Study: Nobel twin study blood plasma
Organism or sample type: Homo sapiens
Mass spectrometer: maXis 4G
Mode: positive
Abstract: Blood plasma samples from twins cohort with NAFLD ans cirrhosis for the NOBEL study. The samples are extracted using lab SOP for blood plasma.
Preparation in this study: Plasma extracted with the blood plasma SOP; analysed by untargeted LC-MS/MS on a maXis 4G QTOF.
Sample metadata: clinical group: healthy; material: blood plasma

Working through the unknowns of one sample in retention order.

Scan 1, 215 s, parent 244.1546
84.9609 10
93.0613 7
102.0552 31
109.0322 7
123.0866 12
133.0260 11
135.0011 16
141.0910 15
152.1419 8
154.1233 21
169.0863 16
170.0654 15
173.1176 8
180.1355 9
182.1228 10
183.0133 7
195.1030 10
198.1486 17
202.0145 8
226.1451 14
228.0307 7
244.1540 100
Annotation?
Composition C12H22NO4+; not identified further.

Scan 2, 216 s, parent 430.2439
81.0708 7 C6H9+
115.0363 10
123.1175 15 C9H15+
146.0493 3
159.0647 17 C7H11O4+
169.0828 3
176.0895 3
211.0735 3
216.1234 63 C10H18NO4+
217.1211 4
234.0924 3
237.0426 3
237.1009 3
242.1383 5 C12H20NO4+
292.1460 3
342.0547 3
363.0970 3
367.0198 3
375.1519 3
395.1263 3
413.1474 13
430.2441 100 precursor
What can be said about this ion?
Best ion formula, uncertain: C21H36NO8+. Estimated probability 0.80.

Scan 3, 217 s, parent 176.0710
130.0650 100 C9H8N+ (loss of CH2O2)
131.0686 13
176.0706 32 precursor
Annotation?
C10H10NO2+; most likely C10H9NO2 as [M+H]+. No structure assigned. This scan alone may not settle the call. Estimated probability 0.89.

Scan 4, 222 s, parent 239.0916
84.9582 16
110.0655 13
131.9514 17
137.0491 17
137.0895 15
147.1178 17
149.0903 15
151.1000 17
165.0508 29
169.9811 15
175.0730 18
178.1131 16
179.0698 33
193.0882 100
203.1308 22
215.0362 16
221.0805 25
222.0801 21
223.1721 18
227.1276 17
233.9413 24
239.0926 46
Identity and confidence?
Best ion formula, uncertain: C12H15O5+. Some main peaks are unassigned, so the spectrum may be mixed.

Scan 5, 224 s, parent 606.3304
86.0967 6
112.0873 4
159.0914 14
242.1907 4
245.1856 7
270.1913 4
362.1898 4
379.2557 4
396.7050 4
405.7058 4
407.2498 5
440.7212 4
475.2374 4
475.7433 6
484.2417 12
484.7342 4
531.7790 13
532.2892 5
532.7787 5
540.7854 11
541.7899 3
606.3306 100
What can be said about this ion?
Fragments with one fitting formula: 159.0914 C10H11N2+, 86.0967 C5H12N+. Possible markers: 159.0914 (tryptophan immonium), 86.0967 (leucine or isoleucine immonium).

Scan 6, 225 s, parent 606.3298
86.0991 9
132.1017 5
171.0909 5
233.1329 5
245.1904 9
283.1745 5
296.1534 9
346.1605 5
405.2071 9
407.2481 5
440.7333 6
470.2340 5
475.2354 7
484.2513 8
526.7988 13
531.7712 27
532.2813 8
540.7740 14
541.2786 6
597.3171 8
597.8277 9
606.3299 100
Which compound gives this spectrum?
Fragments with one fitting formula: 132.1017 C6H14NO2+.

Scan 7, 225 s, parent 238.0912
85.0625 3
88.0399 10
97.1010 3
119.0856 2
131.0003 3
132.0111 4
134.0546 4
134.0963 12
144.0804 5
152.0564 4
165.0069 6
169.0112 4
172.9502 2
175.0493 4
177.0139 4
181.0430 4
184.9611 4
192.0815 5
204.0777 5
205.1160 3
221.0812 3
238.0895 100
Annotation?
Fragments with one fitting formula: 144.0804 C10H10N+, 134.0963 C9H12N+, 119.0856 C9H11+, 97.1010 C7H13+, 88.0399 C3H6NO2+.

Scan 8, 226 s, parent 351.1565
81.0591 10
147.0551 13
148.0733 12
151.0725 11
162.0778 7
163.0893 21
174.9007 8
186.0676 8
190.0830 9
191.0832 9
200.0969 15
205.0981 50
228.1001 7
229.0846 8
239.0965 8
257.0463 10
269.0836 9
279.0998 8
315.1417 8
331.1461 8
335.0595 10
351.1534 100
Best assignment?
Best ion formula, uncertain: C17H23N2O6+. This scan alone may not settle the call.

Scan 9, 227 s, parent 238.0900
86.0101 1
88.0397 3 C3H6NO2+
105.0011 1 C3H5O2S+
107.0862 4 C8H11+
119.0854 5 C9H11+
132.0120 2 C4H6NO2S+
134.0631 1 C5H12NOS+
134.0965 22 C9H12N+
135.1008 2
145.0880 5 C10H11N+•
146.0935 2
149.0416 2 C9H9S+ (loss of C3H7NO2)
151.0580 3 C9H11S+ (loss of C3H5NO2)
152.0615 1
158.0961 3 C11H12N+ (loss of CH4O2S)
175.0584 1 C11H11S+ (loss of CH5NO2)
192.0847 6 C11H14NS+ (loss of CH2O2)
193.0850 2
238.0903 100 precursor
What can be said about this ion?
[M+H]+ of C12H15NO2S; a weak lead is 2-(3,4-dimethylphenyl)-1,3-thiazolidine-4-carboxylic acid, Cc1ccc(C2NC(C(=O)O)CS2)cc1C or something close to it. Estimated probability 0.51.
Possible structures for C12H15NO2S [M+H]+ (probability): 2-(3,5-dimethylphenyl)-1,3-thiazolidine-4-carboxylic acid, Cc1cc(C)cc(C2NC(C(=O)O)CS2)c1: 30%; 2-(3,4-dimethylphenyl)-1,3-thiazolidine-4-carboxylic acid, Cc1ccc(C2NC(C(=O)O)CS2)cc1C: 27%; 2-(2,5-dimethylphenyl)-1,3-thiazolidine-4-carboxylic acid, Cc1ccc(C)c(C2NC(C(=O)O)CS2)c1: 3%; not listed: 40%

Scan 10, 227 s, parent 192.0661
94.0617 13
95.0765 13
104.0479 8
120.0450 16 C7H6NO+ (loss of C3H4O2)
126.9975 11
128.0504 7 C9H6N+ (loss of CH2O2 + H2O)
132.0426 11
134.0984 12
135.0435 13 C8H7O2+ (loss of C2H3NO)
145.0062 9
145.0930 17
146.0596 100 C9H8NO+ (loss of CH2O2)
150.0116 9
150.0540 47 C8H8NO2+ (loss of C2H2O)
160.9757 8
165.1948 6
168.9496 15
174.0311 16 C10H6O3+•
174.0576 36
180.9979 14
192.0679 23
Best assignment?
C10H10NO3+; most likely C10H9NO3 as [M+H]+. No structure assigned. Estimated probability 0.83.

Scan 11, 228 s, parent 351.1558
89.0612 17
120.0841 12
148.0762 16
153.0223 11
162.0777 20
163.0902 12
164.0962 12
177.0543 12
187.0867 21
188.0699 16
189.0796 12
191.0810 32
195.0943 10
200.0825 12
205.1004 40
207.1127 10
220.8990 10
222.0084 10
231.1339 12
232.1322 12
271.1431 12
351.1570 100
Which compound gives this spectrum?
Best ion formula, uncertain: C17H23N2O6+. This scan alone may not settle the call.

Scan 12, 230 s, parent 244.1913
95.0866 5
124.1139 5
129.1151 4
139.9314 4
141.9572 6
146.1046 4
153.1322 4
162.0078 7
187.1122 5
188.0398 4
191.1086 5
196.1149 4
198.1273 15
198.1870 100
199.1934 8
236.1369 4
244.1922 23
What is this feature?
Composition C13H26NO3+; not identified further. This scan alone may not settle the call.

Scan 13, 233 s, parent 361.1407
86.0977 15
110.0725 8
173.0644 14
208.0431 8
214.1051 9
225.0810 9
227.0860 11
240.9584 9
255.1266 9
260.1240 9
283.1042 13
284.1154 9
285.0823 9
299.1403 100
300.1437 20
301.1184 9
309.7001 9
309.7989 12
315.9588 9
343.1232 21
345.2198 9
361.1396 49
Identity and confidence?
Best ion formula, uncertain: C18H21N2O6+. This scan alone may not settle the call.

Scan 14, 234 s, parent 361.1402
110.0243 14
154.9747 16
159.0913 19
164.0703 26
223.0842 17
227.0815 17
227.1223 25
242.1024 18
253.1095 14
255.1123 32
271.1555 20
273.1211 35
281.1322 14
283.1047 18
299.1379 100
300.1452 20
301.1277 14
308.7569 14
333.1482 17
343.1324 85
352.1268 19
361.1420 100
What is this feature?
Fragments with one fitting formula: 159.0913 C10H11N2+. Possible markers: 159.0913 (tryptophan immonium).

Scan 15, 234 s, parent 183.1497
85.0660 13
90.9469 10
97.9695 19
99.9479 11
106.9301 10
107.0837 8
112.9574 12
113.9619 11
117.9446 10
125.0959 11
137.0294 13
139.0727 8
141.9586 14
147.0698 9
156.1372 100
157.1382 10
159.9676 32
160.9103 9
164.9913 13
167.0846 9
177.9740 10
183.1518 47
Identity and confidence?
Composition C10H19N2O+; not identified further. This scan alone may not settle the call.

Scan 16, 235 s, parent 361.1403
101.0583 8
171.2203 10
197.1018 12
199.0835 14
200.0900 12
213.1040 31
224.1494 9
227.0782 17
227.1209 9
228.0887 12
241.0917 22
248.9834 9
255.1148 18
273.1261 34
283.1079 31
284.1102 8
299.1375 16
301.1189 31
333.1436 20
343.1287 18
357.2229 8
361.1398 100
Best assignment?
Best ion formula, uncertain: C18H21N2O6+. This scan alone may not settle the call.

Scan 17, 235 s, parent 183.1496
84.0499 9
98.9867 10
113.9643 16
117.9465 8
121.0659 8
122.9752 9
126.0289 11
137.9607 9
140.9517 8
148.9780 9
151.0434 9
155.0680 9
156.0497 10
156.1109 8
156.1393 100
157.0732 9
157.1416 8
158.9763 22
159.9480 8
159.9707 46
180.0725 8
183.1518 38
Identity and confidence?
Composition C10H19N2O+; not identified further. This scan alone may not settle the call.

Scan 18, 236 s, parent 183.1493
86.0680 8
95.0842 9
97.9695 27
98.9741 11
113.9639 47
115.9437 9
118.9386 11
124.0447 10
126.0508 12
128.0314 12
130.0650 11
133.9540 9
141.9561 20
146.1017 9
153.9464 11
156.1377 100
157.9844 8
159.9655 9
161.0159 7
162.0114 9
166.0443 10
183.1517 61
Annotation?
Precursor loses HCN to 156.1377.

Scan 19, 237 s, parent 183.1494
141.9587 17
156.1388 100 C9H18NO+ (loss of HCN)
157.1399 5
158.9728 5
159.9704 12
183.1513 48
Best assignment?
C10H19N2O+; most likely C10H18N2O as [M+H]+. No structure assigned. This scan alone may not settle the call. Estimated probability 0.92.

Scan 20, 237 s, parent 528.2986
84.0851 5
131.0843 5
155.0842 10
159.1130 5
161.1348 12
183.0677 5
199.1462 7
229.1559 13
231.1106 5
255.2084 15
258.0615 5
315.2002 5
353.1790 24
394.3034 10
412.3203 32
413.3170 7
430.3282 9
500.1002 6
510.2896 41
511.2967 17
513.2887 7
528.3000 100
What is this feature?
Best ion formula, uncertain: C27H46NO7S+.

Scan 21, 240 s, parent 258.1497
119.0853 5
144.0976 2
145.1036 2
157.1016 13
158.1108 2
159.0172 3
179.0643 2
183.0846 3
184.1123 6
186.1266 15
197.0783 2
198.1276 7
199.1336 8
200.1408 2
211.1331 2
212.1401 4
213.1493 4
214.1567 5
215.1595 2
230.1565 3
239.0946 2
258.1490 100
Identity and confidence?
Composition C16H20NO2+; not identified further. This scan alone may not settle the call.

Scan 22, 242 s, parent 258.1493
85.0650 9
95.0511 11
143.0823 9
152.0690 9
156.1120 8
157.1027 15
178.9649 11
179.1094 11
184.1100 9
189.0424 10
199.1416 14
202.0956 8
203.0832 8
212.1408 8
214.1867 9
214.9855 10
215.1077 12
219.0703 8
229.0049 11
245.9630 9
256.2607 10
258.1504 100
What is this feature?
Fragments with one fitting formula: 85.0650 C5H9O+.
